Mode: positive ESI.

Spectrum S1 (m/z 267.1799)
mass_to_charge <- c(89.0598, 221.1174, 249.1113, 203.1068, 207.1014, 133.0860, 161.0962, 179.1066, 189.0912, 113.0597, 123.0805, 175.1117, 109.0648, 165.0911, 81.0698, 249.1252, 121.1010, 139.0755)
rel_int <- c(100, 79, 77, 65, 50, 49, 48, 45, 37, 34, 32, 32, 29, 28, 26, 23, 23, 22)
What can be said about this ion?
The ion is C12H27O6+. This scan alone may not settle the call. Retention 736 s.

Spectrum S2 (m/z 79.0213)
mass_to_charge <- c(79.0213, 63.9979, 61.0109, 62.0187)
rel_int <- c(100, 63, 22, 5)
ion <- c("C2H7OS+ precursor", NA, "C2H5S+ loss of H2O", NA)
What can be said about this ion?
Dimethyl sulfoxide, C[S+](C)[O-]; C2H6OS, [M+H]+. No standard was run. (p = 0.90). Retention 728 s.
Possible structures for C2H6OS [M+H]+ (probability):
Dimethyl sulfoxide, C[S+](C)[O-] 0.90
none of these 0.10

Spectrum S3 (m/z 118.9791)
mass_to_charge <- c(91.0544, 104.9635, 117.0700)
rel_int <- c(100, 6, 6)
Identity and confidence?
No confident formula. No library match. Retention 741 s.

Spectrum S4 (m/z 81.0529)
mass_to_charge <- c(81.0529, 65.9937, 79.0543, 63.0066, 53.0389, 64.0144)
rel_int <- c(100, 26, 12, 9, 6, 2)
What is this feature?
Ion formula probably C5H6N+. The selected precursor is its M+1 isotope peak. Retention 723 s.

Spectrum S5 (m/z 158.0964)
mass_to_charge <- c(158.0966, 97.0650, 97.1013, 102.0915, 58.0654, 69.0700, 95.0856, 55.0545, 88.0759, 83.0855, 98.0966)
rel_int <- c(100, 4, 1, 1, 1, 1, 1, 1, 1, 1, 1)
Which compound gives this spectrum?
The ion is C11H12N+. This scan alone may not settle the call. Retention 725 s.

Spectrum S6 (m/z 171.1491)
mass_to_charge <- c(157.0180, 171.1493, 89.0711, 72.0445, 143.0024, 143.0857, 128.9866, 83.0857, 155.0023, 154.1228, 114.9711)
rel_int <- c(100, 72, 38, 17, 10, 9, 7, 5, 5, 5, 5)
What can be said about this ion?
Ion formula probably C9H19N2O+. Retention 733 s.

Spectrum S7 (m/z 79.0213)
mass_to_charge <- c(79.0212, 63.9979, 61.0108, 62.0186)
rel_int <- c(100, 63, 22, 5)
ion <- c("C2H7OS+ precursor", NA, "C2H5S+ loss of H2O", NA)
Identity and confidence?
Dimethyl sulfoxide, C[S+](C)[O-]; C2H6OS, [M+H]+. No standard was run. (p = 0.90). Retention 739 s.
Possible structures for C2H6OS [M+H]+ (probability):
Dimethyl sulfoxide, C[S+](C)[O-] 0.90
none of these 0.10

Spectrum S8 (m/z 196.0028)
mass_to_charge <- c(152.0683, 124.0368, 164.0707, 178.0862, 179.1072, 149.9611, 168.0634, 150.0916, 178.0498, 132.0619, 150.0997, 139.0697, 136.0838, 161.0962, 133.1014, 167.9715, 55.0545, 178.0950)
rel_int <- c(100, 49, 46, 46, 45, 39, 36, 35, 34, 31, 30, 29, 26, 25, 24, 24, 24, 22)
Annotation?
Probably not a sample metabolite as such: iron adduct ion, FeC4H12O5+. This scan alone may not settle the call. (p = 0.95). Retention 728 s.

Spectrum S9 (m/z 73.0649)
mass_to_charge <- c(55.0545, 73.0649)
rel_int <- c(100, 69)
ion <- c("C4H7+ loss of H2O", "C4H9O+ precursor")
Identity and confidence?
Ion C4H9O+, likely [M+H]+ of C4H8O; structure open. Likely class: Organooxygen compounds. (p = 0.95). Retention 733 s.
Possible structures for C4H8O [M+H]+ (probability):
Butanone, CCC(C)=O 0.47
2-methylpropanal, CC(C)C=O 0.11
none of these 0.42

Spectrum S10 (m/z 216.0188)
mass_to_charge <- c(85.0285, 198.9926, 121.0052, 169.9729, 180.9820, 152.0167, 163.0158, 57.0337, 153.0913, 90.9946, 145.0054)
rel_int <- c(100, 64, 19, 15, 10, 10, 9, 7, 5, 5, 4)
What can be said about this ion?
Reads as metal adduct ion. (p = 0.52). Retention 723 s.

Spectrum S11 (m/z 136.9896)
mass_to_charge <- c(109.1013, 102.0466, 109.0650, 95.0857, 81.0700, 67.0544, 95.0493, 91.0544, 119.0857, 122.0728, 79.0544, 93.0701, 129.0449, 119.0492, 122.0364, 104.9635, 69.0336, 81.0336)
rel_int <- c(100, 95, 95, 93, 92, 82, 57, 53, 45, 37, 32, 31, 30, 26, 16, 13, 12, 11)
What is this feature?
Mass differences fit CH4O to 104.9635. No confident formula. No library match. Retention 726 s.

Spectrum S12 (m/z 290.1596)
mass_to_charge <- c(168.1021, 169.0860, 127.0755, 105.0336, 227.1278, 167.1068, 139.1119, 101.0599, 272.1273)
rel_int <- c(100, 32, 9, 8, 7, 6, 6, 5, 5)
ion <- c("C9H14NO2+", "C9H13O3+", "C7H11O2+", "C7H5O+", "C12H19O4+ loss of CH5NO2", "C10H15O2+", "C9H15O+", "C5H9O2+", NA)
What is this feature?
Ion formula probably C13H24NO6+. The call may need more than this one scan. (p = 0.68). Retention 725 s.

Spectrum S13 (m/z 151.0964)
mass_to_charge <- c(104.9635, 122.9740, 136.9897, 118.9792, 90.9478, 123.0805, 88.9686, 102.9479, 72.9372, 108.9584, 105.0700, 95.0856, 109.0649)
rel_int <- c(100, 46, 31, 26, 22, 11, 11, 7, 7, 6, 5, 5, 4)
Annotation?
Ion C6H15O4+, likely [M+H]+ of C6H14O4; structure open. Much of the strong signal is not assigned to this ion. Retention 727 s.

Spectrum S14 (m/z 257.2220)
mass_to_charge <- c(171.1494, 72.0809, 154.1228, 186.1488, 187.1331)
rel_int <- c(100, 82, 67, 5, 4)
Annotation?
Fragments with one fitting formula: 154.1228 C9H16NO+, 72.0809 C4H10N+. Candidate ion formulas, none certain: C14H29N2O2+ (64% of fragment height). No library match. Retention 738 s.

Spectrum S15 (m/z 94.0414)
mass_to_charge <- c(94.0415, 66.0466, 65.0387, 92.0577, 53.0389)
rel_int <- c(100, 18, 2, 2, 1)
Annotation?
Mass differences fit CO to 66.0466. Fragments with one fitting formula: 65.0387 C5H5+, 53.0389 C4H5+. No confident formula. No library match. Retention 731 s.

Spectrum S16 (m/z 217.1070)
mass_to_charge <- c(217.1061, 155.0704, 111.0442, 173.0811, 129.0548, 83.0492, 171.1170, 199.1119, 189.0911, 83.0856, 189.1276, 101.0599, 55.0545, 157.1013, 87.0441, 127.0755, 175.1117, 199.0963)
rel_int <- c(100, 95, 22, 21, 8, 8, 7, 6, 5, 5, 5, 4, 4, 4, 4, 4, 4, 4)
ion <- c("C10H17O5+ precursor", "C8H11O3+ loss of C2H6O2", "C6H7O2+", "C8H13O4+ loss of C2H4O", "C6H9O3+ loss of C4H8O2", "C5H7O+", NA, NA, NA, "C6H11+", NA, "C5H9O2+", "C4H7+", NA, "C4H7O2+", "C7H11O2+ loss of C3H6O3", NA, "C10H15O4+ loss of H2O")
Identity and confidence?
[M+H]+ of C10H16O5; a weak lead is Lactone G (AA-DEG), O=C1CCCCC(=O)OCCOCCO1 or something close to it. (p = 0.59). Retention 741 s.
Possible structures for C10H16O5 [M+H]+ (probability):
Lactone G (AA-DEG), O=C1CCCCC(=O)OCCOCCO1 0.45
none of these 0.55

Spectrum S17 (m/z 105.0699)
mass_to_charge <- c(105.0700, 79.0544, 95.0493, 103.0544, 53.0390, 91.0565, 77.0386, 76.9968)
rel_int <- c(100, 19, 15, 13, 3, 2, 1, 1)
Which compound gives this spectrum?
The ion is C8H9+. Retention 727 s.

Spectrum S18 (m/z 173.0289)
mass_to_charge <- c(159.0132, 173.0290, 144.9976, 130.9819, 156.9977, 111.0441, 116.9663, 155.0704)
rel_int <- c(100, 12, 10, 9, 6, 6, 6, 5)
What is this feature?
No confident formula. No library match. Retention 743 s.

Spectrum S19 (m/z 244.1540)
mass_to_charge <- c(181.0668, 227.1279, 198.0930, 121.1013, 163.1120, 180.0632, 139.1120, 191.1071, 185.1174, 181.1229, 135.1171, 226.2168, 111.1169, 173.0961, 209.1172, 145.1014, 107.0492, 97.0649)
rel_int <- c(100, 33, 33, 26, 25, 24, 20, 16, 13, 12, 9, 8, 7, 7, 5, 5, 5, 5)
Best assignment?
The ion is C12H22NO4+. This scan alone may not settle the call. Retention 739 s.

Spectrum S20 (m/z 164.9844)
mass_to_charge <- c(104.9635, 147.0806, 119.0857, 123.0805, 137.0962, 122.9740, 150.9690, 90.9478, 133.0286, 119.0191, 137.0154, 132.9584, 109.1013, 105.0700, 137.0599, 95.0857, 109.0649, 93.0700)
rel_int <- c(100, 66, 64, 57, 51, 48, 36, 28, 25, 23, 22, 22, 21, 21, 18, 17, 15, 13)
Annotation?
Probably not a sample metabolite as such: iron adduct ion, FeC3H9O4+. This scan alone may not settle the call. (p = 0.95). Retention 736 s.

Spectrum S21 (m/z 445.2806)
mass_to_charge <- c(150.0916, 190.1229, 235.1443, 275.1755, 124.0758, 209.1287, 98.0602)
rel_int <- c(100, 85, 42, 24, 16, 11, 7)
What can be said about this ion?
Fragments with one fitting formula: 150.0916 C9H12NO+, 124.0758 C7H10NO+, 98.0602 C5H8NO+. Candidate ion formulas, none certain: C24H37N4O4+ (95% of fragment height). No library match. Retention 741 s.

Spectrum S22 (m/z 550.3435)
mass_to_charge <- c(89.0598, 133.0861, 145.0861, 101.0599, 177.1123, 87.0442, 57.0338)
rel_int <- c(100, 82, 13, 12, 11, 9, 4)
ion <- c("C4H9O2+", "C6H13O3+", "C7H13O3+", "C5H9O2+", "C8H17O4+", "C4H7O2+", "C3H5O+")
Which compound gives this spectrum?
[M+NH4]+ of C23H48O13; a weak lead is OCCOCCOCCOCC(COCCOCCO)(COCCOCCO)COCCOCCO or something close to it. (p = 0.52). Retention 735 s.

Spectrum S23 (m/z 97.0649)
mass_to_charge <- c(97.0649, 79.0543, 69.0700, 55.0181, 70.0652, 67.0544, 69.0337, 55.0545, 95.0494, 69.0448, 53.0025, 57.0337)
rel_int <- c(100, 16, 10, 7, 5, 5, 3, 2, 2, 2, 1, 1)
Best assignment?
Mass differences fit H2O to 79.0543, CO to 69.0700, CH2O to 67.0544, C3H6 to 55.0181. Fragments with one fitting formula: 95.0494 C6H7O+, 79.0543 C6H7+, 69.0700 C5H9+, 69.0448 C3H5N2+, 69.0337 C4H5O+, 67.0544 C5H7+, 57.0337 C3H5O+, 55.0545 C4H7+, 55.0181 C3H3O+. No confident formula. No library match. Retention 736 s.

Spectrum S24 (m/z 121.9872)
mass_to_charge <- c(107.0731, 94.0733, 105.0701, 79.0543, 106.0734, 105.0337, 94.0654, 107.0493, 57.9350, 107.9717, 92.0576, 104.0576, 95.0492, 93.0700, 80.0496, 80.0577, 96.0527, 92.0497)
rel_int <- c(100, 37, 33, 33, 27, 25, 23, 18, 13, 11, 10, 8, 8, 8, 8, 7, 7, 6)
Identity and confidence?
No confident formula. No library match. Retention 733 s.

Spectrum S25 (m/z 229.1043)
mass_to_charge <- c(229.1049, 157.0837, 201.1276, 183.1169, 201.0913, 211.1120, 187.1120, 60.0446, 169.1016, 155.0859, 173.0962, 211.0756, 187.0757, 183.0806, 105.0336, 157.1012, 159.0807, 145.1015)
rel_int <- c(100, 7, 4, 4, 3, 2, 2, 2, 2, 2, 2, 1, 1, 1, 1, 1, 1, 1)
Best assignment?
Ion C9H18NaO5+, likely [M+Na]+ of C9H18O5; structure open. Retention 741 s.

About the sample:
Acquired on: Q Exactive HF
Preparation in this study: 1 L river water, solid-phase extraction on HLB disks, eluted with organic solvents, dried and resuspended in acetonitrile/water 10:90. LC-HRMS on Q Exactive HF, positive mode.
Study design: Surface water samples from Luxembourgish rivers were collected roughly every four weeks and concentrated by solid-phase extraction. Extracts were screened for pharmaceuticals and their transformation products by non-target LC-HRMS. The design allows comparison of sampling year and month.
Material: river surface water
Method: LC-HRMS Q Exactive HF, positive mode
Extract: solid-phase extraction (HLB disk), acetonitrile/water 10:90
Setting: river, Luxembourg monitoring
Study: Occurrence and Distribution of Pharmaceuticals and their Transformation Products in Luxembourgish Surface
